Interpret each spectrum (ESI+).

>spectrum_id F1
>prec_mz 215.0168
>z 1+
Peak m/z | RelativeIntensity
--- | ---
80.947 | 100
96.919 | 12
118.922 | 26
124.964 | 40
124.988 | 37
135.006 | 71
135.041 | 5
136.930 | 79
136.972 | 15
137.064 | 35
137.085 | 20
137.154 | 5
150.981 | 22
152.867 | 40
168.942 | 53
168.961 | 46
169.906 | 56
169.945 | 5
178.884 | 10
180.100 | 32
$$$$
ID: Reads as inorganic or metal-containing ion. RT 2.1 min.

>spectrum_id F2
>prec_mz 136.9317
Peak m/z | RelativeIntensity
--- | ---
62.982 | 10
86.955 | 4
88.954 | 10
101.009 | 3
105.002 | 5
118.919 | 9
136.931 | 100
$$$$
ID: Reads as inorganic or metal-containing ion. RT 2.1 min.

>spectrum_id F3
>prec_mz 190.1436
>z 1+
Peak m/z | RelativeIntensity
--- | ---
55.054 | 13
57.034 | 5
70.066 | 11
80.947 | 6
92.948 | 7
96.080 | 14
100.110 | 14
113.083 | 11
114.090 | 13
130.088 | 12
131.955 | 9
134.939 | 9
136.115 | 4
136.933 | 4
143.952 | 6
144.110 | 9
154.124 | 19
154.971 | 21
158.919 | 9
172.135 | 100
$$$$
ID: Ion formula probably C9H20NO3+. RT 2.1 min.

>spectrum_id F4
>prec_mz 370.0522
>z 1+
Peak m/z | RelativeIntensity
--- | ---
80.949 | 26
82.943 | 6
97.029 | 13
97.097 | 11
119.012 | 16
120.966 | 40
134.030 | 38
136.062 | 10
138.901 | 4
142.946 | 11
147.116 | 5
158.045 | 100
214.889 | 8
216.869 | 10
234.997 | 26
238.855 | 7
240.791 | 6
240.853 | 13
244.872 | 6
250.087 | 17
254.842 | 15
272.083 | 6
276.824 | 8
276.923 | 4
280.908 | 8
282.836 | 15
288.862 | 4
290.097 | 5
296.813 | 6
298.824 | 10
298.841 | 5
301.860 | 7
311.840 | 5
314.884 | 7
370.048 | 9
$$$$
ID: Ion formula probably C10H14N5NaO7P+. This scan alone may not settle the call. RT 2.2 min.

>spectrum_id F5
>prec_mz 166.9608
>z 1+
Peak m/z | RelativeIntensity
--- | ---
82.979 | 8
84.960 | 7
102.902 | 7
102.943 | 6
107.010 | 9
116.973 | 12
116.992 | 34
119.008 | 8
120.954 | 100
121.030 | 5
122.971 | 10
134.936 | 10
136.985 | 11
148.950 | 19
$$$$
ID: Reads as inorganic or metal-containing ion. RT 2.2 min.

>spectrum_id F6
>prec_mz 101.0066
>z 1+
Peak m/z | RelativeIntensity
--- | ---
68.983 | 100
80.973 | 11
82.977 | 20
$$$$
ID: Reads as inorganic or metal-containing ion. RT 2.2 min.

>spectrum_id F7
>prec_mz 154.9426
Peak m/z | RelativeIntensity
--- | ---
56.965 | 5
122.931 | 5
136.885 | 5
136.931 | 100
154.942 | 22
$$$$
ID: Reads as inorganic or metal-containing ion. RT 2.3 min.

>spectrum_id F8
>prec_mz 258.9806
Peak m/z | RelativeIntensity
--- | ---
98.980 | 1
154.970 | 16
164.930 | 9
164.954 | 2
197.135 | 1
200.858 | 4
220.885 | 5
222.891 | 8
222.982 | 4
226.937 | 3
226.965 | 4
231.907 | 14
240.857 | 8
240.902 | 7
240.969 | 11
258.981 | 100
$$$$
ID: Reads as inorganic or metal-containing ion. RT 2.3 min.

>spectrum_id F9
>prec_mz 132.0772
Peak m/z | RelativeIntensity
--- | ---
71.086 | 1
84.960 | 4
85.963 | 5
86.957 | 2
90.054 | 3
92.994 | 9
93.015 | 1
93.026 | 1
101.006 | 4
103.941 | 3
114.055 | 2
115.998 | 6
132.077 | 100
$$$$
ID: Unknown. RT 2.3 min.

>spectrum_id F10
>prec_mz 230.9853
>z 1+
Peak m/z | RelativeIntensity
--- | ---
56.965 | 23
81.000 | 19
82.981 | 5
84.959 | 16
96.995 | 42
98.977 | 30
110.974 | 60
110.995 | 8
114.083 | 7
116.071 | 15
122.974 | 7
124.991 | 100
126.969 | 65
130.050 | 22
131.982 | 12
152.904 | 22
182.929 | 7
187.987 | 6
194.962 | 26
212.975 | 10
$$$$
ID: Reads as inorganic or metal-containing ion. This scan alone may not settle the call. RT 2.3 min.

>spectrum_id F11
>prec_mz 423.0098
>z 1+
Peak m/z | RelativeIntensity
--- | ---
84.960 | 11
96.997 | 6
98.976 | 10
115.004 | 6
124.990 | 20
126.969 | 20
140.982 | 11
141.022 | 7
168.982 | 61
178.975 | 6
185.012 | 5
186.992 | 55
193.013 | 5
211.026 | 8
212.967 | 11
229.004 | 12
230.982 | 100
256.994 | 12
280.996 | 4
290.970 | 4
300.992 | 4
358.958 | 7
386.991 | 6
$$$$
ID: Reads as metal adduct ion. RT 2.3 min.

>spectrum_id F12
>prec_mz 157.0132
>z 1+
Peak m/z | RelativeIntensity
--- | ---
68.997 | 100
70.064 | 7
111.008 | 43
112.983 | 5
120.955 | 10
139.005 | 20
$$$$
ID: Likely formula C6H4O5 ([M+H]+, ion C6H5O5+). This scan alone may not settle the call. RT 2.3 min.
Possible structures (probability): 4-hydroxy-6-oxopyran-3-carboxylic acid, O=C(O)c1coc(=O)cc1O as [M+H]+, p=0.10; Citric acid, O=C(O)CC(O)(CC(=O)O)C(=O)O as [M+H-2H2O]+, p=0.04; O=C(O)c1cc(=O)cc(O)o1 as [M+H]+ (in silico), p=0.03; none of these, p=0.83
Peak assignments: m/z 68.997 C3HO2+; m/z 111.008 C5H3O3+

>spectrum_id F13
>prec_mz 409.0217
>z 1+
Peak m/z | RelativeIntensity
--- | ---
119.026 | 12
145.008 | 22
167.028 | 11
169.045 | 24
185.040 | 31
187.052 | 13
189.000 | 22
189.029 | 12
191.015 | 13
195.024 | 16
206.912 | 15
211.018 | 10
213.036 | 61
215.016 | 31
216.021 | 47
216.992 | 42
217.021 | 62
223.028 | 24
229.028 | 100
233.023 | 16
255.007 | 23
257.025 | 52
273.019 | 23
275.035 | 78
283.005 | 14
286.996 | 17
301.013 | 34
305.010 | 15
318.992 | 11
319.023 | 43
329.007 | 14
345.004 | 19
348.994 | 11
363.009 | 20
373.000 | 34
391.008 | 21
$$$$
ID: Probably not a sample metabolite as such: iron adduct ion, FeC16H17O9+. This scan alone may not settle the call. RT 2.4 min.

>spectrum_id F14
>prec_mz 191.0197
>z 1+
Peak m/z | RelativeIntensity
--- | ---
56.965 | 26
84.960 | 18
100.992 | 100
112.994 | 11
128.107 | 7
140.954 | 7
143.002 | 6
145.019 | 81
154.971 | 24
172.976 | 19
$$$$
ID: Likely formula C6H6O7 ([M+H]+, ion C6H7O7+). Much of the strong signal is not assigned to this ion. RT 2.4 min.

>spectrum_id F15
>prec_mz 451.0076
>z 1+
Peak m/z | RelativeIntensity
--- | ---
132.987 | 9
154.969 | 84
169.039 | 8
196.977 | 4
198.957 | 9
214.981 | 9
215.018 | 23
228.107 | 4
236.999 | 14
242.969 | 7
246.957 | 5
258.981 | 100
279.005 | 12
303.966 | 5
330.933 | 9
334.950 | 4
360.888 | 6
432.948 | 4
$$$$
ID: Reads as inorganic or metal-containing ion. RT 2.4 min.

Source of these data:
Sample origin: Mus musculus
Mass spectrometer: 6545 Q-TOF LC/MS
Study design: Bronchoalveolar lavage fluid from mice with or without induced acute respiratory distress syndrome was analysed by untargeted metabolomics. ARDS mice were treated with engineered extracellular vesicles carrying IL-10 or IL-4, and compared with sham-treated and LPS-only mice and with healthy controls.
Health: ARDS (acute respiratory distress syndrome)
Treatment: sham
Material: bronchoalveolar lavage fluid
Latitude and longitude as deposited: 40.00 N, 83.02 W
Extract: chloroform-methanol-water (1:3:1)
Data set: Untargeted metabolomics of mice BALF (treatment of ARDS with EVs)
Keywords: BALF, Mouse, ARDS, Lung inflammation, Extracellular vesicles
